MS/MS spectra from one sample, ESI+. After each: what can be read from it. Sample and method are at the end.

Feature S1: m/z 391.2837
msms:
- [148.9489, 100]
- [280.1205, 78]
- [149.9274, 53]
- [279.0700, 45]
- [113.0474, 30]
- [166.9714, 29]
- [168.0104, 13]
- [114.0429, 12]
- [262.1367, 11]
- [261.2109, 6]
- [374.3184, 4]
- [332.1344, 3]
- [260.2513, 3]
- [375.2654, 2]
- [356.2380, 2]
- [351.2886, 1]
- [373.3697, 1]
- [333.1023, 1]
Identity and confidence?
Tentative composition C24H39O4+. This scan alone may not settle the call. Some main peaks are unassigned, so the spectrum may be mixed. RT 1934 s.

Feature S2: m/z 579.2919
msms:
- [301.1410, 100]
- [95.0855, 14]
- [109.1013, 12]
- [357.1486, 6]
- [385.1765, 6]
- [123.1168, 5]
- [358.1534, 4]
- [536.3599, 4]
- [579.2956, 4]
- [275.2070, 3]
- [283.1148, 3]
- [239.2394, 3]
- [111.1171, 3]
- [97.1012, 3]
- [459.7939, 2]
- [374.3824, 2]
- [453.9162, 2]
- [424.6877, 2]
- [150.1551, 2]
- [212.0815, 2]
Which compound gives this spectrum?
Tentative composition C32H44NaO8+. (p = 0.59). RT 1937 s.
Annotated peaks: 579.2956 precursor; 385.1765 C24H26NaO3+; 301.1410 C16H22NaO4+; 123.1168 C9H15+; 109.1013 C8H13+; 95.0855 C7H11+

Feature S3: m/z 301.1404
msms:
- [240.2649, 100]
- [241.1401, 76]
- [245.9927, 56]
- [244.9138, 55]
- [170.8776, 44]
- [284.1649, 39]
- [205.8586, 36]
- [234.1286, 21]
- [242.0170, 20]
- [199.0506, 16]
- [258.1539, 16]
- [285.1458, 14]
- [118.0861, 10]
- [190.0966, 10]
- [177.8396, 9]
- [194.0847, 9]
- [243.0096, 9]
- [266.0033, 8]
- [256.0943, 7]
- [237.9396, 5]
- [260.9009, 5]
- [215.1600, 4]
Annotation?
Tentative composition C16H22NaO4+. This scan alone may not settle the call. RT 1942 s.

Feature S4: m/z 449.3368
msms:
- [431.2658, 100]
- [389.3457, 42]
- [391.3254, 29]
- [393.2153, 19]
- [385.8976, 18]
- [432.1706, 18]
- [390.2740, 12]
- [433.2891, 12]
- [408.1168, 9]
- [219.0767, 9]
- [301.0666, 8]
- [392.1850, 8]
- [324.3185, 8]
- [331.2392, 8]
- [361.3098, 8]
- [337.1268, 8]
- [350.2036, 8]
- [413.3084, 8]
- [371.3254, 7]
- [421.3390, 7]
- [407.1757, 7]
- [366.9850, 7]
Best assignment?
Tentative composition C26H45N2O4+. This scan alone may not settle the call. Some main peaks are unassigned, so the spectrum may be mixed. RT 1943 s.

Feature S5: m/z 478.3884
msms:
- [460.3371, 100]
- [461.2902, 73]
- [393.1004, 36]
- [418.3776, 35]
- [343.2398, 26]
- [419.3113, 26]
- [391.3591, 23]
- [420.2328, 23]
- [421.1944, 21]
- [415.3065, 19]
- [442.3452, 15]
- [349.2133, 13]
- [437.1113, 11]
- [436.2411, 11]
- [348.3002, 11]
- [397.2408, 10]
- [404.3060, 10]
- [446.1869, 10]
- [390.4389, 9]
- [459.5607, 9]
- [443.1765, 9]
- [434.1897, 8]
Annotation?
Tentative composition C29H52NO4+. Some main peaks are unassigned, so the spectrum may be mixed. RT 1945 s.

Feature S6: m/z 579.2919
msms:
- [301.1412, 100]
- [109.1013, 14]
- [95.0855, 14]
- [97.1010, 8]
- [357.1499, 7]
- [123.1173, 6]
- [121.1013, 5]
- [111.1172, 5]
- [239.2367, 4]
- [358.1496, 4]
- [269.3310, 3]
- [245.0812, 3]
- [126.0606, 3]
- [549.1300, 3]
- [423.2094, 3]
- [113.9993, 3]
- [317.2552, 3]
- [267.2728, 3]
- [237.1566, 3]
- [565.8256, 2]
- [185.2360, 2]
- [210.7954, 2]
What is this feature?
Tentative composition C32H44NaO8+. (p = 0.59). RT 1959 s.
Annotated peaks: 301.1412 C16H22NaO4+; 239.2367 C16H31O+; 123.1173 C9H15+; 121.1013 C9H13+; 111.1172 C8H15+; 109.1013 C8H13+; 97.1010 C7H13+; 95.0855 C7H11+

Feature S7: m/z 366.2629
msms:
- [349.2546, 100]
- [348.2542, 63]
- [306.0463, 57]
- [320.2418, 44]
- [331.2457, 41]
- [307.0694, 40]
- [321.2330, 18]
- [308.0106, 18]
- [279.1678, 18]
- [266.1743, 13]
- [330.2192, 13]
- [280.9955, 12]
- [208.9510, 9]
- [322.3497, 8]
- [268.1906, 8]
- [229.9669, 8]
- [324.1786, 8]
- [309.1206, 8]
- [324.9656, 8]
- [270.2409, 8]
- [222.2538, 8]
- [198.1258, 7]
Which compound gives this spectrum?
Tentative composition C21H36NO4+. Some main peaks are unassigned, so the spectrum may be mixed. RT 1961 s.

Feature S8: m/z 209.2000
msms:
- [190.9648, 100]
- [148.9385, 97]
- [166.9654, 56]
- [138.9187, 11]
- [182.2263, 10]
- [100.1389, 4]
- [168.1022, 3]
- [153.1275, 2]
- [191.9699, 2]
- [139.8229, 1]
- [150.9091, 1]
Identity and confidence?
Reads as siloxane background ion. This scan alone may not settle the call. (p = 0.93). RT 1961 s.

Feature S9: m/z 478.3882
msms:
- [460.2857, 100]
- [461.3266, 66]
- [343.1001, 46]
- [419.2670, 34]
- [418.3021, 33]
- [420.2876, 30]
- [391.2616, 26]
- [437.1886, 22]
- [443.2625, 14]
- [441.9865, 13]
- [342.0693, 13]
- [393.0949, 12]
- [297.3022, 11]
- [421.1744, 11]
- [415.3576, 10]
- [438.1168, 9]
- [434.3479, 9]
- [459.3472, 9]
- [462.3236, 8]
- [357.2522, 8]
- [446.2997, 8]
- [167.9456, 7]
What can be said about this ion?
Tentative composition C29H52NO4+. This scan alone may not settle the call. Some main peaks are unassigned, so the spectrum may be mixed. RT 1966 s.

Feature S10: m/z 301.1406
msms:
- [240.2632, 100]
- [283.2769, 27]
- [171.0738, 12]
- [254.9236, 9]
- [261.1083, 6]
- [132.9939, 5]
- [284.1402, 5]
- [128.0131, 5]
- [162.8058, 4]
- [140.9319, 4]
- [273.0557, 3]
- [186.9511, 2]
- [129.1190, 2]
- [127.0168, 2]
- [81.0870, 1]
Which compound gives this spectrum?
Tentative composition C16H22NaO4+. This scan alone may not settle the call. Some main peaks are unassigned, so the spectrum may be mixed. RT 1974 s.

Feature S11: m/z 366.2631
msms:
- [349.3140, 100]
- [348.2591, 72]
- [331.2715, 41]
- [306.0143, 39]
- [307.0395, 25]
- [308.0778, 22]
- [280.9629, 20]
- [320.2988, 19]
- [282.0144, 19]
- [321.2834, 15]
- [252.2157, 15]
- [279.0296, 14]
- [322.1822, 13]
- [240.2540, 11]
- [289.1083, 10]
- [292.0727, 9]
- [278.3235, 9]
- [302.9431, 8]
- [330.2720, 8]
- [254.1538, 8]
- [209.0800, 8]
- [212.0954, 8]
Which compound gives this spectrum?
Tentative composition C21H36NO4+. This scan alone may not settle the call. Some main peaks are unassigned, so the spectrum may be mixed. RT 1982 s.

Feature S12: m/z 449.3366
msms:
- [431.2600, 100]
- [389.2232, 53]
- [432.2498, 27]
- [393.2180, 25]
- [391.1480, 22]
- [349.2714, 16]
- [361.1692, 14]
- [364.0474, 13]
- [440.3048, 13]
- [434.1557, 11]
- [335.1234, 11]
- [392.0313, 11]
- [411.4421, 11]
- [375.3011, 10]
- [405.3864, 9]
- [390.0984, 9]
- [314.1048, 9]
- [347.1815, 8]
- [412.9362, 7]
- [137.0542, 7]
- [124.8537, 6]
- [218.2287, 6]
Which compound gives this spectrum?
The ion is C26H45N2O4+. This scan alone may not settle the call. Some main peaks are unassigned, so the spectrum may be mixed. RT 1986 s.

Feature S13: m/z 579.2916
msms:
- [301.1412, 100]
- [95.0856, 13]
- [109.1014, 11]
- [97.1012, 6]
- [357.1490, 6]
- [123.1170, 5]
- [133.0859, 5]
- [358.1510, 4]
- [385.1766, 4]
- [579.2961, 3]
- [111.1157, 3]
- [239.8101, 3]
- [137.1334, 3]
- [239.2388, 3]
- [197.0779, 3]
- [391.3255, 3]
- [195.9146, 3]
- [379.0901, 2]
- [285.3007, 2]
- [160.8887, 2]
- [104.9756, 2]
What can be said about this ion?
Tentative composition C32H44NaO8+. (p = 0.59). RT 1991 s.
Annotated peaks: 579.2961 precursor; 301.1412 C16H22NaO4+; 123.1170 C9H15+; 109.1014 C8H13+; 97.1012 C7H13+; 95.0856 C7H11+

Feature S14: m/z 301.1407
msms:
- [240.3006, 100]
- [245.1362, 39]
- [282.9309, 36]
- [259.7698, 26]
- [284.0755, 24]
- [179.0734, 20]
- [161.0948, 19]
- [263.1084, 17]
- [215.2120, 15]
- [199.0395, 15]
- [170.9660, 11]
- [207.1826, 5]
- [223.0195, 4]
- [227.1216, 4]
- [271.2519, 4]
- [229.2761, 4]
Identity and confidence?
Tentative composition C16H22NaO4+. This scan alone may not settle the call. Some main peaks are unassigned, so the spectrum may be mixed. RT 2009 s.

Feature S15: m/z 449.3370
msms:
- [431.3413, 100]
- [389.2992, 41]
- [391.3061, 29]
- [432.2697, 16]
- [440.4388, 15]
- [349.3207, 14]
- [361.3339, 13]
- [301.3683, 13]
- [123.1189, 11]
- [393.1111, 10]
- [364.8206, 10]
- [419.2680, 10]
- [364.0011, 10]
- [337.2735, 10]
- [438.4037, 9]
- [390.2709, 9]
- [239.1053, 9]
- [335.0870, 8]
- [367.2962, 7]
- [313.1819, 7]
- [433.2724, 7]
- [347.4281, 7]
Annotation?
Tentative composition C26H45N2O4+. This scan alone may not settle the call. Some main peaks are unassigned, so the spectrum may be mixed. RT 2029 s.

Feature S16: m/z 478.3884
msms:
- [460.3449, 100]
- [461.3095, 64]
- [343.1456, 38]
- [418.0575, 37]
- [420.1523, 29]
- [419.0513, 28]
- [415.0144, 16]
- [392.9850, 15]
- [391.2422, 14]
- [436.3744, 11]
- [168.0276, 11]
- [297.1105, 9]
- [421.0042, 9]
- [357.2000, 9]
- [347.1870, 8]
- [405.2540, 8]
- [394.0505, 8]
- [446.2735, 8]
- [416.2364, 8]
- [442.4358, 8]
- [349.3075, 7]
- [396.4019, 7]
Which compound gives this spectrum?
Tentative composition C29H52NO4+. Some main peaks are unassigned, so the spectrum may be mixed. RT 2032 s.

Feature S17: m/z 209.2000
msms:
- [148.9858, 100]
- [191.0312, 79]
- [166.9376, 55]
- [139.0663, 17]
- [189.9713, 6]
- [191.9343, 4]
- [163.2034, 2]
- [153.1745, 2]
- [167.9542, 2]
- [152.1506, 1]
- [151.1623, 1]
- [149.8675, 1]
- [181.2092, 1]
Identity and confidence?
Reads as siloxane background ion. This scan alone may not settle the call. (p = 0.88). RT 2033 s.

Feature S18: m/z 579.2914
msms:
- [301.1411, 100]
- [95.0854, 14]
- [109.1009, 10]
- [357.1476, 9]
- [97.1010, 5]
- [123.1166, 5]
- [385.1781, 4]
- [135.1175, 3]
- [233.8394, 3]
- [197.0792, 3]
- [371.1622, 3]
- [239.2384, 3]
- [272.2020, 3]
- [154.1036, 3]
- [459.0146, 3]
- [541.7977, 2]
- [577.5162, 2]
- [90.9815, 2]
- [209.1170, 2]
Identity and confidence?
Tentative composition C32H44NaO8+. (p = 0.59). RT 2034 s.
Annotated peaks: 385.1781 C24H26NaO3+; 357.1476 C22H22NaO3+; 301.1411 C16H22NaO4+; 123.1166 C9H15+; 109.1009 C8H13+; 97.1010 C7H13+; 95.0854 C7H11+

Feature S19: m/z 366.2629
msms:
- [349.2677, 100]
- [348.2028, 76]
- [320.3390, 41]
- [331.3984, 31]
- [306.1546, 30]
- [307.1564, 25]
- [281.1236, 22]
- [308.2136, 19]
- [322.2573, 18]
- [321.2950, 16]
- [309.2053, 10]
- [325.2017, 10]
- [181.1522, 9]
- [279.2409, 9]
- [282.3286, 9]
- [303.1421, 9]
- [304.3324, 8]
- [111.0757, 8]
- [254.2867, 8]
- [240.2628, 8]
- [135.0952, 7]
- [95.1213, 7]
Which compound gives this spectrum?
Tentative composition C21H36NO4+. This scan alone may not settle the call. Some main peaks are unassigned, so the spectrum may be mixed. RT 2036 s.

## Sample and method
Species: Homo sapiens
Mass spectrometer: LTQ Velos ETD
Preparation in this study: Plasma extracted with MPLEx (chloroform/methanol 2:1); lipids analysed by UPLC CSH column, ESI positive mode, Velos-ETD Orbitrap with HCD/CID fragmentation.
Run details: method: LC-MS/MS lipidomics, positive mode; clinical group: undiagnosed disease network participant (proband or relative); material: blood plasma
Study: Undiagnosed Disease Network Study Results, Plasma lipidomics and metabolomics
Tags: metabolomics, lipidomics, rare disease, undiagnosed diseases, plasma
